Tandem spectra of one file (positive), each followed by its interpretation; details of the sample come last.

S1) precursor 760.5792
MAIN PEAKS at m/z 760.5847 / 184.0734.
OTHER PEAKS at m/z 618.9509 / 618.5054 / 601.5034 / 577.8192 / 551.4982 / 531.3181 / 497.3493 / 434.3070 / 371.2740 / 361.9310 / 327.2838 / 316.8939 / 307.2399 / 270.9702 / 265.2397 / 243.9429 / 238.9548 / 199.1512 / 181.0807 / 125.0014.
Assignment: Ion formula probably C42H83NO8P+. A better scan would help confirm this. RT = 730 s.
Peaks: 760.5847: precursor; 125.0014: C2H6O4P+

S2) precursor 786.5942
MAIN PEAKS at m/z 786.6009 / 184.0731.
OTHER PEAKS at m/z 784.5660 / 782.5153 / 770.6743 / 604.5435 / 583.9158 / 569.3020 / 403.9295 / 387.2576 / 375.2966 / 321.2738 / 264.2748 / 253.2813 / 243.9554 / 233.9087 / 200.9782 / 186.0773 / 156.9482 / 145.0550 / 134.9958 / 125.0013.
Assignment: Ion formula probably C44H85NO8P+. A better scan would help confirm this. RT = 732 s.
Peaks: 786.6009: precursor; 200.9782: C3H6O8P+; 125.0013: C2H6O4P+

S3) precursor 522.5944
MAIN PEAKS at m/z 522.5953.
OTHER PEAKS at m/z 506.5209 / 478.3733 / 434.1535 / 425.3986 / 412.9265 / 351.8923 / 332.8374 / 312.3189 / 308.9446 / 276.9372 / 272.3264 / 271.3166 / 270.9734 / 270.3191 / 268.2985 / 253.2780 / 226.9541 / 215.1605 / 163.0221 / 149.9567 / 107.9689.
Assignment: Ion formula probably C36H76N+. A better scan would help confirm this. RT = 733 s

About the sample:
Source given for the study: mixed oral bacterial isolates
Acquired on: maXis
Sample metadata: material: biofilm extract
Study: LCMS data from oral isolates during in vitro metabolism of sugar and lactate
Keywords: oral bacteria
